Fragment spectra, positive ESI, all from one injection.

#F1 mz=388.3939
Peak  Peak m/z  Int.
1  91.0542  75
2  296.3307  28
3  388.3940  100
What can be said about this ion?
[M]+ of C27H50N; a weak lead is N-Benzyldimethylstearyl ammonium, CCCCCCCCCCCCCCCCCC[N+](C)(C)Cc1ccccc1 or something close to it. Likely class: Benzene and substituted derivatives. (p = 0.53). Retention 714 s.
Annotated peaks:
  388.3940 = C27H50N+ precursor
  296.3307 = C20H42N+ (loss of C7H8)
  91.0542 = C7H7+
Chance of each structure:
  N-Benzyldimethylstearyl ammonium, CCCCCCCCCCCCCCCCCC[N+](C)(C)Cc1ccccc1 as [M]+: 53%
  N-benzylicosan-1-amine, CCCCCCCCCCCCCCCCCCCCNCc1ccccc1 as [M+H]+: 7%
  N-benzyl-18-methylnonadecan-1-amine, CC(C)CCCCCCCCCCCCCCCCCNCc1ccccc1 as [M+H]+: 6%
  none of these: 34%

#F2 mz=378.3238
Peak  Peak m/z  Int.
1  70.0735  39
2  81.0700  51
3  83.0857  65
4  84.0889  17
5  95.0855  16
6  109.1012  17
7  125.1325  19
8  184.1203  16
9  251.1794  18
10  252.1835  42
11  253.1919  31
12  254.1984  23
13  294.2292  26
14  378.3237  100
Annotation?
Best ion formula, uncertain: C28H41+. What was isolated is the M+1 isotope of that ion. Retention 696 s.

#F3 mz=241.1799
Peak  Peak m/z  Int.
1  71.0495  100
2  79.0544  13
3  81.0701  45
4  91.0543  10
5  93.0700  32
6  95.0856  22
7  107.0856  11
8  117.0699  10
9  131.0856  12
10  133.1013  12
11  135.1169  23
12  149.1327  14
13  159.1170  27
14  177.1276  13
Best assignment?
C14H25O3+; most likely C14H24O3 as [M+H]+. No structure assigned. (p = 0.87). Retention 699 s.
Annotated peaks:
  177.1276 = C12H17O+ (loss of C2H8O2)
  159.1170 = C12H15+ (loss of C2H10O3)
  149.1327 = C11H17+ (loss of C3H8O3)
  135.1169 = C10H15+ (loss of C4H10O3)
  131.0856 = C10H11+ (loss of C4H14O3)
  117.0699 = C9H9+ (loss of C5H16O3)
  107.0856 = C8H11+ (loss of C6H14O3)
  95.0856 = C7H11+ (loss of C7H14O3)
  93.0700 = C7H9+ (loss of C7H16O3)
  91.0543 = C7H7+ (loss of C7H18O3)
  81.0701 = C6H9+ (loss of C8H16O3)
  79.0544 = C6H7+ (loss of C8H18O3)
  71.0495 = C4H7O+ (loss of C10H18O2)
Chance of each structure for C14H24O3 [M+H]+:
  methyl 12-methoxydodeca-9,11-dienoate, COC=CC=CCCCCCCCC(=O)OC: 21%
  none of these: 79%

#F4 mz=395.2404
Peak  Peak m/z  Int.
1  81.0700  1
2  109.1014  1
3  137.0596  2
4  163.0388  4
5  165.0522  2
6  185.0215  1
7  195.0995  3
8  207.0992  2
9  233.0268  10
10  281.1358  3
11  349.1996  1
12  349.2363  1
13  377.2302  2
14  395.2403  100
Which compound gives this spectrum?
C20H36NaO6+; most likely C20H36O6 as [M+Na]+. No structure assigned. (p = 0.93). Retention 693 s.
Annotated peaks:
  395.2403 = C20H36NaO6+ precursor
  377.2302 = C20H34NaO5+ (loss of H2O)
  349.2363 = C19H34NaO4+ (loss of CH2O2)
  349.1996 = C18H30NaO5+ (loss of C2H6O)
  281.1358 = C13H22NaO5+ (loss of C7H14O)
  207.0992 = C10H16NaO3+ (loss of C10H20O3)
  195.0995 = C9H16NaO3+
  165.0522 = C7H10NaO3+
  163.0388 = C9H7O3+
  137.0596 = C8H9O2+
  109.1014 = C8H13+
  81.0700 = C6H9+

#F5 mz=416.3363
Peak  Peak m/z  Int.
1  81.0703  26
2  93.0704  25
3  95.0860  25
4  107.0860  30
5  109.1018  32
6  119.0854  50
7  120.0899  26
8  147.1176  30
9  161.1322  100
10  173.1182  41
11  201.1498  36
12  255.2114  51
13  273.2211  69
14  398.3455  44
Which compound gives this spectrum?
Fragments with one fitting formula: 161.1322 C12H17+, 147.1176 C11H15+, 119.0854 C9H11+, 109.1018 C8H13+, 107.0860 C8H11+, 95.0860 C7H11+, 93.0704 C7H9+, 81.0703 C6H9+. Formula candidates: C23H46NO5+ 0.45. Retention 703 s.

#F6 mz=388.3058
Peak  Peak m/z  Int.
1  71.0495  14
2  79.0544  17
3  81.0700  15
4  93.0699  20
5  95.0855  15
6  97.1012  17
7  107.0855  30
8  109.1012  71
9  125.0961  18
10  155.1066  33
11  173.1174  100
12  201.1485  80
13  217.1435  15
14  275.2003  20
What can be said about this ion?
C21H42NO5+; most likely C21H38O5 as [M+NH4]+. No structure assigned. (p = 0.81). Retention 701 s.
Annotated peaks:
  275.2003 = C18H27O2+ (loss of C3H15NO3)
  217.1435 = C11H21O4+ (loss of C10H21NO)
  201.1485 = C11H21O3+ (loss of C10H21NO2)
  173.1174 = C9H17O3+
  155.1066 = C9H15O2+
  125.0961 = C8H13O+
  109.1012 = C8H13+
  107.0855 = C8H11+
  97.1012 = C7H13+
  95.0855 = C7H11+
  93.0699 = C7H9+
  81.0700 = C6H9+
  79.0544 = C6H7+
  71.0495 = C4H7O+

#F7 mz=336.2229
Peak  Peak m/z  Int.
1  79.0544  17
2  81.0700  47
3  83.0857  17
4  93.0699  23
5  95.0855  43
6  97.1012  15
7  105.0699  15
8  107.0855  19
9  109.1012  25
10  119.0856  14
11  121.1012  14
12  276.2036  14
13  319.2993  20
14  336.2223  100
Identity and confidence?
C18H32NaO4+; most likely C18H32O4 as [M+Na]+. No structure assigned. What was isolated is the M+1 isotope of that ion. (p = 0.84). Retention 709 s.

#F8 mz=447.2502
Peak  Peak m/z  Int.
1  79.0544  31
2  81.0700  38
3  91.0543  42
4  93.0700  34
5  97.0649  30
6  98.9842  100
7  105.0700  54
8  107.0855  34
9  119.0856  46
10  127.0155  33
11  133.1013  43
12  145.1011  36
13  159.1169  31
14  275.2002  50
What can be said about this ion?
Fragments with one fitting formula: 159.1169 C12H15+, 145.1011 C11H13+, 133.1013 C10H13+, 119.0856 C9H11+, 107.0855 C8H11+, 105.0700 C8H9+, 97.0649 C6H9O+, 93.0700 C7H9+, 91.0543 C7H7+, 81.0700 C6H9+, 79.0544 C6H7+. Formula candidates: C22H40O7P+ 0.36. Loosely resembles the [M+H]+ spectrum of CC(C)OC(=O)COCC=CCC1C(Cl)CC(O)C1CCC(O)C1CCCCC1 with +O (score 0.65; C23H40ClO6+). Retention 710 s.

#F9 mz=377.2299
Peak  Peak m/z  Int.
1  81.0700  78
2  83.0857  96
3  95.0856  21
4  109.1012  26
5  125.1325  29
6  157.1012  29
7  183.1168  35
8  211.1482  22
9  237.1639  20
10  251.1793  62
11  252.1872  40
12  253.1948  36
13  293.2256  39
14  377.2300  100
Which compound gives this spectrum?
C20H34NaO5+; most likely C20H34O5 as [M+Na]+. No structure assigned. Another ion of the same compound would help confirm this. (p = 0.77). Retention 713 s.
Annotated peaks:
  377.2300 = C20H34NaO5+ precursor
  253.1948 = C19H25+ (loss of CH9NaO5)
  252.1872 = C19H24+•
  251.1793 = C19H23+ (loss of CH11NaO5)
  237.1639 = C18H21+ (loss of C2H13NaO5)
  183.1168 = C14H15+ (loss of C6H19NaO5)
  157.1012 = C12H13+
  125.1325 = C9H17+
  109.1012 = C8H13+
  95.0856 = C7H11+
  83.0857 = C6H11+
  81.0700 = C6H9+

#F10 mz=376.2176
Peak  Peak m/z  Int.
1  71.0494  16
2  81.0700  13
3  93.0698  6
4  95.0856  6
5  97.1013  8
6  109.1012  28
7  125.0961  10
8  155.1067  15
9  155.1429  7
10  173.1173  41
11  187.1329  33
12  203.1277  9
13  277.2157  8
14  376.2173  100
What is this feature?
Fragments with one fitting formula: 173.1173 C9H17O3+, 155.1429 C10H19O+, 155.1067 C9H15O2+, 125.0961 C8H13O+, 109.1012 C8H13+, 97.1013 C7H13+, 95.0856 C7H11+, 93.0698 C7H9+, 81.0700 C6H9+, 71.0494 C4H7O+. Retention 697 s.

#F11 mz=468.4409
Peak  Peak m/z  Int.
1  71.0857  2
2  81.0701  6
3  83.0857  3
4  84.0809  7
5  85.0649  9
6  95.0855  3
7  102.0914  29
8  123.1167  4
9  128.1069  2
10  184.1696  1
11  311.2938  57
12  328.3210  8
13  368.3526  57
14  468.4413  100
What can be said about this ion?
[M+H]+ of C29H57NO3; probably CCCCCCCCCCCCCCCCCC(=O)OCCN1C(C)(C)CC(O)CC1(C)C or a near isomer. Likely class: Fatty Acyls. (p = 0.71). Retention 698 s.
Annotated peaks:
  468.4413 = C29H58NO3+ precursor
  368.3526 = C23H46NO2+ (loss of C6H12O)
  328.3210 = C20H42NO2+ (loss of C9H16O)
  311.2938 = C20H39O2+ (loss of C9H19NO)
  123.1167 = C9H15+
  102.0914 = C5H12NO+
  95.0855 = C7H11+
  85.0649 = C5H9O+
  84.0809 = C5H10N+
  83.0857 = C6H11+
  81.0701 = C6H9+
Chance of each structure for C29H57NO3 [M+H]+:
  CCCCCCCCCCCCCCCCCC(=O)OCCN1C(C)(C)CC(O)CC1(C)C: 71%
  none of these: 29%

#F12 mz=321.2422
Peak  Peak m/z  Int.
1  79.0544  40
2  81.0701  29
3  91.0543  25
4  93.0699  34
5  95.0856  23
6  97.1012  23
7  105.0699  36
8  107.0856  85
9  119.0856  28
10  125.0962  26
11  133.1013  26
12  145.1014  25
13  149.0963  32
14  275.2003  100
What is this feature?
A weak lead: FA 18:4;O ethyl ester, C20H32O3, [M+H]+. (p = 0.69). Retention 700 s.
Annotated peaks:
  275.2003 = C18H27O2+ (loss of C2H6O)
  149.0963 = C10H13O+ (loss of C10H20O2)
  145.1014 = C11H13+ (loss of C9H20O3)
  133.1013 = C10H13+ (loss of C10H20O3)
  125.0962 = C8H13O+ (loss of C12H20O2)
  119.0856 = C9H11+
  107.0856 = C8H11+
  105.0699 = C8H9+
  97.1012 = C7H13+
  95.0856 = C7H11+
  93.0699 = C7H9+
  91.0543 = C7H7+
  81.0701 = C6H9+
  79.0544 = C6H7+

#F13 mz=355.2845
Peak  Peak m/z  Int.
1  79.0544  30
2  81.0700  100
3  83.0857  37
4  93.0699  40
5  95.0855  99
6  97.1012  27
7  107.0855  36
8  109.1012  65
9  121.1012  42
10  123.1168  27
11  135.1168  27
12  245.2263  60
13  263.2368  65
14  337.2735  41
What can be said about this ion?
C21H39O4+; most likely C21H38O4 as [M+H]+. No structure assigned. (p = 0.94). Retention 696 s.
Annotated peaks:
  337.2735 = C21H37O3+ (loss of H2O)
  263.2368 = C18H31O+ (loss of C3H8O3)
  245.2263 = C18H29+ (loss of C3H10O4)
  135.1168 = C10H15+
  123.1168 = C9H15+
  121.1012 = C9H13+
  109.1012 = C8H13+
  107.0855 = C8H11+
  97.1012 = C7H13+
  95.0855 = C7H11+
  93.0699 = C7H9+
  83.0857 = C6H11+
  81.0700 = C6H9+
  79.0544 = C6H7+

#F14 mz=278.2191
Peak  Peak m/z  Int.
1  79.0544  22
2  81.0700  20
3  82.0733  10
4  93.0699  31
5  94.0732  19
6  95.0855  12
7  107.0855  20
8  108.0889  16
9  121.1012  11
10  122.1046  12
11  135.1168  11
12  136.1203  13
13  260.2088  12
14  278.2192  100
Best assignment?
The ion is C18H29O2+. What was isolated is the M+1 isotope of that ion. (p = 0.94). Retention 693 s.

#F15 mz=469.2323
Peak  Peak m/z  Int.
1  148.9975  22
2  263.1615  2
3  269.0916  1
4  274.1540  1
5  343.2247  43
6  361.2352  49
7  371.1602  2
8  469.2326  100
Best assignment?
Formula candidates: C22H39NaO7P+ 0.32. Retention 710 s.

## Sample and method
Sample origin: Solanum lycopersicum
MS platform: Q Exactive
Method: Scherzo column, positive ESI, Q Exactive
Time: 24h
Extract: methanol-water (1:1)
Material: Seedling
Data set: Tomato Endophyte Positive Mode
Accession: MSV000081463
